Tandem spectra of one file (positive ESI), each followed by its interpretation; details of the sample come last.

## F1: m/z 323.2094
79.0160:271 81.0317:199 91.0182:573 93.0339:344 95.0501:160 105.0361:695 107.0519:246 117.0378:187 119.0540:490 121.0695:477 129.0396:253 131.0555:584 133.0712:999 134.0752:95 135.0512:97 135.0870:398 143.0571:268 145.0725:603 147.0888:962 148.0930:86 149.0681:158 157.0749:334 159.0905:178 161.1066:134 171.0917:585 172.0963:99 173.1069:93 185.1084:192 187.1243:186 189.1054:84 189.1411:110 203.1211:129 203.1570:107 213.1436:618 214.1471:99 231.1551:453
Low-mass fragments fit 173.1069 C11H13N2+, 171.0917 C11H11N2+, 93.0339 C6H5O+. Elutes at 187 s.

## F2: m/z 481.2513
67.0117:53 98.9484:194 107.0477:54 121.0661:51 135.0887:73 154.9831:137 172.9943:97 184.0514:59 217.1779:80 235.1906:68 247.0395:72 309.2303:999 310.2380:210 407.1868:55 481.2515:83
Formula candidates: C19H37N4O10+, score 0.08. Elutes at 214 s.

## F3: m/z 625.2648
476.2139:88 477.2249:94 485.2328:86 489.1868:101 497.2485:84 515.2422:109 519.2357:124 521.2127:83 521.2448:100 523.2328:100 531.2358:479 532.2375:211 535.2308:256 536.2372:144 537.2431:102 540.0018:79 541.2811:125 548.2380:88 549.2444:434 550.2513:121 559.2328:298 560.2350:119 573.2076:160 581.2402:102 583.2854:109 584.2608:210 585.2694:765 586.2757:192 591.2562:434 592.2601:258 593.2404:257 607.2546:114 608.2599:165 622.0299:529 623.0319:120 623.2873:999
Tentative composition C35H37N4O7+. A better scan would help confirm this. Elutes at 238 s.

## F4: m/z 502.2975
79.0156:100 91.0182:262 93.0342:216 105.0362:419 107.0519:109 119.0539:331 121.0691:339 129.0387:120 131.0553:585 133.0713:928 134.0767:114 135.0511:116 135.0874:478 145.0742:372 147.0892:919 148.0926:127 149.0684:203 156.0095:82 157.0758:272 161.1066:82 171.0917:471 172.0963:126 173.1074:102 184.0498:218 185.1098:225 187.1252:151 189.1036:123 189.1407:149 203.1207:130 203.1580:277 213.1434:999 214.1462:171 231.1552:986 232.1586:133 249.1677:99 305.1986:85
Low-mass fragments fit 173.1074 C11H13N2+, 171.0917 C11H11N2+, 157.0758 C10H9N2+. Elutes at 187 s.

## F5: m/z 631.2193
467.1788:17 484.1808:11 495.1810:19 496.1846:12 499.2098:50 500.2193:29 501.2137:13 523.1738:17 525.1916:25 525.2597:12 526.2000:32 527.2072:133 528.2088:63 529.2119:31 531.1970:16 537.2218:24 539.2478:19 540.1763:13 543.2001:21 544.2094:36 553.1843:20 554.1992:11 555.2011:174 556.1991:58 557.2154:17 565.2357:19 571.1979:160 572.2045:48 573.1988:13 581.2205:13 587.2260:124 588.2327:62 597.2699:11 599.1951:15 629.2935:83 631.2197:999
Likely formula C36H30N4O7 ([M+H]+, ion C36H31N4O7+). Elutes at 234 s.
Chance of each structure for C36H30N4O7 [M+H]+: C=CC1=C(C(=O)OC)c2cc3[nH]c(cc4nc(c5c6[nH]c(cc1n2)c(C)c6C(=O)C5C(=O)OC)C(C=CC(=O)O)=C4C)c(C)c3C=C: 0.22; other: 0.78
Assigned peaks: 484.1808 = C35H22N3+; 500.2193 = C32H28N4O2+•; 540.1763 = C30H26N3O7+ (C6H5N lost); 553.1843 = C31H27N3O7+•; 555.2011 = C34H27N4O4+ (C2H4O3 lost); 556.1991 = C35H28N2O5+•; 571.1979 = C34H27N4O5+ (C2H4O2 lost); 572.2045 = C34H28N4O5+•; 631.2197 = precursor

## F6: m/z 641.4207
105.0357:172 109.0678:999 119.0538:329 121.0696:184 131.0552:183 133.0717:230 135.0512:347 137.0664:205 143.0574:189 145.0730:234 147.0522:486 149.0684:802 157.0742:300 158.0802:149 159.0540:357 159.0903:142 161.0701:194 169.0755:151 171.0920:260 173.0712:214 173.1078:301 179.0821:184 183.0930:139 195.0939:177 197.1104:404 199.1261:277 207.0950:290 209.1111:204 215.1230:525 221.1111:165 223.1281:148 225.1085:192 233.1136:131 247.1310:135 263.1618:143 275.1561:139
Low-mass fragments fit 173.1078 C11H13N2+, 171.0920 C11H11N2+. Elutes at 228 s.

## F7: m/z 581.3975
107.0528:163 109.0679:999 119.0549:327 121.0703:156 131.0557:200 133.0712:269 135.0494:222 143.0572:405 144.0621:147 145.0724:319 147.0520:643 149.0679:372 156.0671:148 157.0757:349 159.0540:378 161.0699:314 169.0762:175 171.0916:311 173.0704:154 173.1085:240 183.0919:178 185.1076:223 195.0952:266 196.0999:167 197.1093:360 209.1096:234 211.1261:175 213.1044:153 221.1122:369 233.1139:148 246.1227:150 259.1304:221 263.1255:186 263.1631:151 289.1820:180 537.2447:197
Low-mass fragments fit 171.0916 C11H11N2+, 157.0757 C10H9N2+. Elutes at 229 s.

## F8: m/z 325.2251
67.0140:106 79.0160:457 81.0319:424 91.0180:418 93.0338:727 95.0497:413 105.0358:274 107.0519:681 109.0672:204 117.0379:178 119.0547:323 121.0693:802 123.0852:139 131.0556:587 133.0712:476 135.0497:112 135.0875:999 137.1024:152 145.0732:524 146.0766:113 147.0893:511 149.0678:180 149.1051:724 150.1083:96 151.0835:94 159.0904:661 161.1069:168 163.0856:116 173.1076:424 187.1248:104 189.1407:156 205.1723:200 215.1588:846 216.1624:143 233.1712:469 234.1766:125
Low-mass fragments fit 173.1076 C11H13N2+, 161.1069 C10H13N2+, 95.0497 C6H7O+, 93.0338 C6H5O+. Elutes at 191 s.

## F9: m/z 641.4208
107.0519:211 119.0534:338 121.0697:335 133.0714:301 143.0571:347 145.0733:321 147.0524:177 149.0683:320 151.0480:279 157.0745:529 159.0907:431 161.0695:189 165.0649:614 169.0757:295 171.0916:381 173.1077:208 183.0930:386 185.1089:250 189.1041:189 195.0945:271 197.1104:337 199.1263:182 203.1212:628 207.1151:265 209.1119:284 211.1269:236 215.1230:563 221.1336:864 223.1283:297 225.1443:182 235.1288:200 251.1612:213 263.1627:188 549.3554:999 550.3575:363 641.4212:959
Low-mass fragments fit 173.1077 C11H13N2+, 171.0916 C11H11N2+. Elutes at 197 s.

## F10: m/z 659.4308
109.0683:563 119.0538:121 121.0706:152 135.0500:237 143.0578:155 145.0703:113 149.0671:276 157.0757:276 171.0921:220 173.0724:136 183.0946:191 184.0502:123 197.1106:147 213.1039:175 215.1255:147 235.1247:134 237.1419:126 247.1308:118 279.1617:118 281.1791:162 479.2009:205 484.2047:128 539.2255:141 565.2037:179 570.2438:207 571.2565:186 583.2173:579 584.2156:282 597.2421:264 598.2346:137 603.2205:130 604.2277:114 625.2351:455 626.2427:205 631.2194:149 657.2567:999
Low-mass fragments fit 171.0921 C11H11N2+, 157.0757 C10H9N2+. Elutes at 233 s.

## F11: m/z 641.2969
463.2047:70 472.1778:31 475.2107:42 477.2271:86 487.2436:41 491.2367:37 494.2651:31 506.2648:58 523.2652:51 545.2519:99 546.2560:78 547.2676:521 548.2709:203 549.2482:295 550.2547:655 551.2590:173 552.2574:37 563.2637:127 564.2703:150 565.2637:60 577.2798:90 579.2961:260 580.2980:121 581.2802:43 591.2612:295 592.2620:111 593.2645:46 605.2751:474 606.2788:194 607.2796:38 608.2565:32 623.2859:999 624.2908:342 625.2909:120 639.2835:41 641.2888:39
Precursor loses H2O to 623.2859, 2 H2O to 605.2751. Formula candidates: C34H40F3N4O5+, score 0.50; C36H44ClF2N2O4+, score 0.50. Elutes at 220 s.

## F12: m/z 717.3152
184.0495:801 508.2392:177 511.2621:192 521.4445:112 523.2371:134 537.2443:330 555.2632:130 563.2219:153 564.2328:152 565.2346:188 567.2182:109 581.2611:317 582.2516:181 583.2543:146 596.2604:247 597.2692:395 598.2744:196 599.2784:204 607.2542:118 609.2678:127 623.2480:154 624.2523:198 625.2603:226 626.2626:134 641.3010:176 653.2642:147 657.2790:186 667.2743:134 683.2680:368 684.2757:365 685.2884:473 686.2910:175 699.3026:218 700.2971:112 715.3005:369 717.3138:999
Precursor loses H2O to 699.3026, CH4O to 685.2884. Elutes at 233 s.

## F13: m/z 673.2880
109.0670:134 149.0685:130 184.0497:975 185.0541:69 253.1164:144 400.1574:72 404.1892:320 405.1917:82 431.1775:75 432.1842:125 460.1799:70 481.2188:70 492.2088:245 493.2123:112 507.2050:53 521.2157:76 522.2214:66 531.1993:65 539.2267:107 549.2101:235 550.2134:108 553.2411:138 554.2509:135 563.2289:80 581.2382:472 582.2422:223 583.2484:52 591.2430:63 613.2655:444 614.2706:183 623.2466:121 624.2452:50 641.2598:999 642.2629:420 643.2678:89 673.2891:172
Likely formula C36H40N4O9 ([M+H]+, ion C36H41N4O9+). Elutes at 213 s.
Assigned peaks: 431.1775 = C17H27N4O9+; 481.2188 = C23H33N2O9+; 492.2088 = C24H32N2O9+•; 507.2050 = C35H27N2O2+; 539.2267 = C30H35O9+; 553.2411 = C29H35N3O8+•; 581.2382 = C33H33N4O6+ (C3H8O3 lost); 591.2430 = C31H35N4O8+ (C5H6O lost); 613.2655 = C34H37N4O7+ (C2H4O2 lost); 641.2598 = C35H37N4O8+ (CH4O lost); 673.2891 = precursor

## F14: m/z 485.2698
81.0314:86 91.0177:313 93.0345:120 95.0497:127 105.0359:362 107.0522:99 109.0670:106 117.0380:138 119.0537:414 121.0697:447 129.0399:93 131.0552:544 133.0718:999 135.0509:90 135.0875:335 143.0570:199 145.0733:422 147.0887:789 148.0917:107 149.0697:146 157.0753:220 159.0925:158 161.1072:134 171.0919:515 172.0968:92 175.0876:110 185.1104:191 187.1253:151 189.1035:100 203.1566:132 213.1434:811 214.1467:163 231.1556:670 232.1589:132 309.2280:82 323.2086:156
Low-mass fragments fit 171.0919 C11H11N2+, 161.1072 C10H13N2+. Elutes at 188 s.

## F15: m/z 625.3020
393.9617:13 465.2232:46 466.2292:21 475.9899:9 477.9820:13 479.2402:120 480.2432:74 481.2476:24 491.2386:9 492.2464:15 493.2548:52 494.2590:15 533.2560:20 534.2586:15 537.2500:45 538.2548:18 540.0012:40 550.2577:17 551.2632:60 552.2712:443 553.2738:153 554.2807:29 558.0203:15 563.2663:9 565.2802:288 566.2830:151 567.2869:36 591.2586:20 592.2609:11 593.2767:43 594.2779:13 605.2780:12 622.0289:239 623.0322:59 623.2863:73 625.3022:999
Tentative composition C36H41N4O6+. A better scan would help confirm this. Elutes at 234 s.
Chance of each structure for C36H40N4O6 [M+H]+: COC(=O)CCC1=C(C)c2cc3[nH]c(cc3C)cc3[nH]c(cc4nc(cc1n2)C(CCC(=O)OC)=C4C)c(CCC(=O)OC)c3C: 0.05; COC(=O)CCc1c2[nH]c(c1C)C=c1[nH]c(c(C)c1C(C)=O)=Cc1[nH]c(c(C)c1C(C)=O)C=c1[nH]c(c(CCC(=O)OC)c1C)=C2: 0.04; CCC1=C(C)C2=CC3=C(C=CO)C(C)(O)C(=CC4=NC(=CC5=NC(=CC1=N2)C(C)=C5CCC(=O)OC)C(CCC(=O)OC)=C4C)N3: 0.04; other: 0.87
Assigned peaks: 479.2402 = C27H33N3O5+•; 480.2432 = C34H30N3+; 537.2500 = C32H33N4O4+ (C4H8O2 lost); 552.2712 = C33H36N4O4+•; 565.2802 = C34H37N4O4+ (C2H4O2 lost); 591.2586 = C35H35N4O5+ (CH6O lost); 593.2767 = C35H37N4O5+ (CH4O lost); 625.3022 = precursor

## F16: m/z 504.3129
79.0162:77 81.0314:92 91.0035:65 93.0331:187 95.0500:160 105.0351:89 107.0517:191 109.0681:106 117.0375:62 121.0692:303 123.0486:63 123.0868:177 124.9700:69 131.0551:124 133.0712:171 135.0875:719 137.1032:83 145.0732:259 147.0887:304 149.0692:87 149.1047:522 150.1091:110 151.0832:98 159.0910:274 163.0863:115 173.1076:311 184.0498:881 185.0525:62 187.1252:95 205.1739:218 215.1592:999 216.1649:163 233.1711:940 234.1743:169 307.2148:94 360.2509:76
Low-mass fragments fit 173.1076 C11H13N2+, 93.0331 C6H5O+. Elutes at 192 s.

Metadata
Species: Pseudo-nitzschia multistriata
Instrument: impact HD
Material: cells (endometabolome)
Title: Pseudo-nitzschia multistriata
MassIVE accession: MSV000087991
